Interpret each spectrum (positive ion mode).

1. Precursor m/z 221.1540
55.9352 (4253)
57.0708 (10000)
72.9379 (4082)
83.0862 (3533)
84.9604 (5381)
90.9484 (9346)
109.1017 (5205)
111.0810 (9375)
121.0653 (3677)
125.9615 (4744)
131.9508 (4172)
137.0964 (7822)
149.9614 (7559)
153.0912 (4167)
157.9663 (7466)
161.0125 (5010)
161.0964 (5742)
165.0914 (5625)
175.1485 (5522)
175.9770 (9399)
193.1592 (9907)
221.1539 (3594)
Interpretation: The ion is C14H21O2+. Much of the strong signal is not assigned to this ion. It comes off at 289 s.

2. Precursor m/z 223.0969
73.0655 (239)
90.9483 (249)
125.9614 (219)
133.0175 (637)
149.0236 (10000) = C8H5O3+ loss of C4H10O
150.0270 (572)
151.0281 (378)
151.9768 (247)
159.0332 (259)
161.0124 (427)
161.9975 (417)
163.9769 (400)
177.0554 (2988) = C10H9O3+ loss of C2H6O
178.0586 (238)
179.0229 (235)
187.1485 (258)
Interpretation: Likely Diethyl phthalate, CCOC(=O)c1ccccc1C(=O)OCC (C12H14O4, [M+H]+). It comes off at 290 s.
Structure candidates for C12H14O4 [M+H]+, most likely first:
Diethyl phthalate, CCOC(=O)c1ccccc1C(=O)OCC 0.84
something else 0.16

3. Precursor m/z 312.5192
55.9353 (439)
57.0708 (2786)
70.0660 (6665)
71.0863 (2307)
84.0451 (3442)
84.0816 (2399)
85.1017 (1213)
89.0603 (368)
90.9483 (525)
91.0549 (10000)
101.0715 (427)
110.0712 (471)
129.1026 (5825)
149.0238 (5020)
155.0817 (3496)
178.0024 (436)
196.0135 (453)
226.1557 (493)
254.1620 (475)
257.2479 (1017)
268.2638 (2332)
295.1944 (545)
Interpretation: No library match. No formula scored well. Low-mass fragments fit 91.0549 C7H7+, 85.1017 C6H13+, 84.0816 C5H10N+, 84.0451 C4H6NO+, 71.0863 C5H11+, 70.0660 C4H8N+, 57.0708 C4H9+. Commonly read as 91.0549 (benzyl or tropylium), 84.0816 (lysine or pipecolate immonium), 84.0451 (glutamate or glutamine fragment), though other structures fit. It comes off at 290 s.

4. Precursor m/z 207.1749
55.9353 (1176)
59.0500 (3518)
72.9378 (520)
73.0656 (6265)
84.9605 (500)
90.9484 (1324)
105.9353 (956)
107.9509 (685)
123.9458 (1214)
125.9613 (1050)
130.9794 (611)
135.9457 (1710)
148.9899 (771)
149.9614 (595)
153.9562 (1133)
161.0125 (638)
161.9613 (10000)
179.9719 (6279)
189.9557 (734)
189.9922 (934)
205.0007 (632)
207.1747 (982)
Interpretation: Ion C14H23O+, likely [M+H]+ of C14H22O; structure open. Much of the strong signal is not assigned to this ion. It comes off at 290 s.

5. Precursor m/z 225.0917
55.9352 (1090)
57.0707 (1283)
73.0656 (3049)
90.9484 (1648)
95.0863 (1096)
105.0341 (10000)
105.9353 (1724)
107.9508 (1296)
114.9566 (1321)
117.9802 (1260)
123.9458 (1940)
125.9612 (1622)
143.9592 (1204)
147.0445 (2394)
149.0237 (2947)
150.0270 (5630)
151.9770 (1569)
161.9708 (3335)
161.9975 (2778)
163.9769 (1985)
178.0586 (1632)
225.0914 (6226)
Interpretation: Ion C15H13O2+, likely [M+H]+ of C15H12O2; structure open. Much of the strong signal is not assigned to this ion. It comes off at 291 s.

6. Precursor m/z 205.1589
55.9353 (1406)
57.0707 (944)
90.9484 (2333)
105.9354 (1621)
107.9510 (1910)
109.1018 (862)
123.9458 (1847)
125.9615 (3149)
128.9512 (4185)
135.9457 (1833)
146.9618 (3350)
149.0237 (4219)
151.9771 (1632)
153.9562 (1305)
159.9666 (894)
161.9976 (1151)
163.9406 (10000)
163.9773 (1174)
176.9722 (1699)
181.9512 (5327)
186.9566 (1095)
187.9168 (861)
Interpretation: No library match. No formula scored well. Low-mass fragments fit 109.1018 C8H13+, 57.0707 C4H9+. It comes off at 291 s.

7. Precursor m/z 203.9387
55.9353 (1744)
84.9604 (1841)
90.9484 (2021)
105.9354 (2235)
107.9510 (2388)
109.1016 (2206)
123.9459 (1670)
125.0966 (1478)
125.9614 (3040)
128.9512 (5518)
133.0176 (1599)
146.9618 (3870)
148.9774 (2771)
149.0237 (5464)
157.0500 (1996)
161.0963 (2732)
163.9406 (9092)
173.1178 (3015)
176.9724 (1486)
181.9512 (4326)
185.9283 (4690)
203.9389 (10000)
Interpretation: Reads as inorganic or metal-containing ion. It comes off at 291 s.

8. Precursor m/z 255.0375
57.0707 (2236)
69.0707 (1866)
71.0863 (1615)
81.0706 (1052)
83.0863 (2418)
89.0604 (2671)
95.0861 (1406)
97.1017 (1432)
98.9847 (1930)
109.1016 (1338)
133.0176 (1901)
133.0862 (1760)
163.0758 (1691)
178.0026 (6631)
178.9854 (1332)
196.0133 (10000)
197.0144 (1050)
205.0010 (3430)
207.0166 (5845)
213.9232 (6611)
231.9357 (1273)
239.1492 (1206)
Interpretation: Reads as metal adduct ion. It comes off at 292 s.

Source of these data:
Source given for the study: environmental samples
Study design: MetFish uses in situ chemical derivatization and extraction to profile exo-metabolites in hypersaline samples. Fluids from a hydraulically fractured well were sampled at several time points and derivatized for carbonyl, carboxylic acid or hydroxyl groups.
Method: amino acid targeted analysis
Material: fracking fluid
Project: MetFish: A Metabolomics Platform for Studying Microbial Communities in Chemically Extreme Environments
